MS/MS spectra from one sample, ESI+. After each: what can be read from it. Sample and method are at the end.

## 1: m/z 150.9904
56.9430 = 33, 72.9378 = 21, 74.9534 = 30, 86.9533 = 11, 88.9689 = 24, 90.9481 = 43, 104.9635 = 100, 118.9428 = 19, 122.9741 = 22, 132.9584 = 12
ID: Likely inorganic or metal-containing ion. The spectrum may be mixed. Retention time: 0.7 min. Collision energy 40.

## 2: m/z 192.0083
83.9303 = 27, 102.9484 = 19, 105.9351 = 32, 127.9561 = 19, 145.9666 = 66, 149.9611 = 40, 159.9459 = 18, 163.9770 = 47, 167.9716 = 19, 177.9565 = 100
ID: Likely inorganic or metal-containing ion. The spectrum may be mixed. Retention time: 0.7 min. Collision energy 40.

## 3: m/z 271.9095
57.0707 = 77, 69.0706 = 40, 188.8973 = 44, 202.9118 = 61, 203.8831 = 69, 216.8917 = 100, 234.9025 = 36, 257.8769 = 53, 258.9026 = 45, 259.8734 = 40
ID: Likely inorganic or metal-containing ion. The spectrum may be mixed. Retention time: 0.7 min. Collision energy 40.

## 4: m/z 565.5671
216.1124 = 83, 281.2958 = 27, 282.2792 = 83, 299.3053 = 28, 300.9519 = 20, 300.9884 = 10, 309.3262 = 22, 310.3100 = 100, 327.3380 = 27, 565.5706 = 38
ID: [M+H]+ of C36H72N2O2; a weak lead is N-[2-(hexadecanoylamino)ethyl]octadecanamide, CCCCCCCCCCCCCCCCCC(=O)NCCNC(=O)CCCCCCCCCCCCCCC or something close to it. Class: Fatty Acyls. Retention time: 0.7 min. Collision energy 40.
Chance of each structure for C36H72N2O2 [M+H]+: N-[2-(hexadecanoylamino)ethyl]octadecanamide, CCCCCCCCCCCCCCCCCC(=O)NCCNC(=O)CCCCCCCCCCCCCCC (0.43) | none of these (0.57)
Assigned peaks: 565.5706: C36H73N2O2+ precursor | 327.3380: C20H43N2O+ | 310.3100: C20H40NO+ | 309.3262: C20H41N2+ | 299.3053: C18H39N2O+ | 282.2792: C18H36NO+ | 281.2958: C18H37N2+

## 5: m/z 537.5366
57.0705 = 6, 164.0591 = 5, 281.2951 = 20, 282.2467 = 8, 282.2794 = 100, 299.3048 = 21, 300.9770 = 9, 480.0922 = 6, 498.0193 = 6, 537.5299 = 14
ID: [M+H]+ of C34H68N2O2; a weak lead is N-[2-(hexadecanoylamino)ethyl]hexadecanamide, CCCCCCCCCCCCCCCC(=O)NCCNC(=O)CCCCCCCCCCCCCCC or something close to it. Class: Fatty Acyls. Retention time: 0.7 min. Collision energy 40.
Chance of each structure for C34H68N2O2 [M+H]+: N-[2-(hexadecanoylamino)ethyl]hexadecanamide, CCCCCCCCCCCCCCCC(=O)NCCNC(=O)CCCCCCCCCCCCCCC (0.41) | 2-hexyl-N-[2-(2-hexyldecanoylamino)ethyl]decanamide, CCCCCCCCC(CCCCCC)C(=O)NCCNC(=O)C(CCCCCC)CCCCCCCC (0.04) | none of these (0.55)
Assigned peaks: 282.2794: C18H36NO+ | 281.2951: C18H37N2+ | 57.0705: C4H9+

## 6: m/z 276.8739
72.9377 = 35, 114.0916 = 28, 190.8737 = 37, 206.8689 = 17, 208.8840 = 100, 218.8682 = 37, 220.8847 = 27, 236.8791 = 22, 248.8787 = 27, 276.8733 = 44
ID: Likely inorganic or metal-containing ion. The spectrum may be mixed. Retention time: 0.7 min. Collision energy 40.

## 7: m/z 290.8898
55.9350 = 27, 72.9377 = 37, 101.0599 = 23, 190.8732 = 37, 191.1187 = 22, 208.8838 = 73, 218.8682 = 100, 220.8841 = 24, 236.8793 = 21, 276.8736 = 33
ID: Likely inorganic or metal-containing ion. The spectrum may be mixed. Retention time: 0.7 min. Collision energy 40.

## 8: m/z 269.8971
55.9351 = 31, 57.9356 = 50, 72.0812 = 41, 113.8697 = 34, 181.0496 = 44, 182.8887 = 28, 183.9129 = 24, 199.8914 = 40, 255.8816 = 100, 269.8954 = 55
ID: Likely inorganic or metal-containing ion. The spectrum may be mixed. Retention time: 0.7 min. Collision energy 40.

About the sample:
Organism: Triticum aestivum
Acquired on: Thermo Q Exactive HF-X Orbitrap
Sample metadata: material: grain; method: positive polarity, C18; strain: Zhengmai 7698; extract: 80% methanol; chromatography: Reversed phase; Thermo Hypersil GOLD C18 (100 x 2.1mm, 1.9um); cultivar: ZM7698
Study: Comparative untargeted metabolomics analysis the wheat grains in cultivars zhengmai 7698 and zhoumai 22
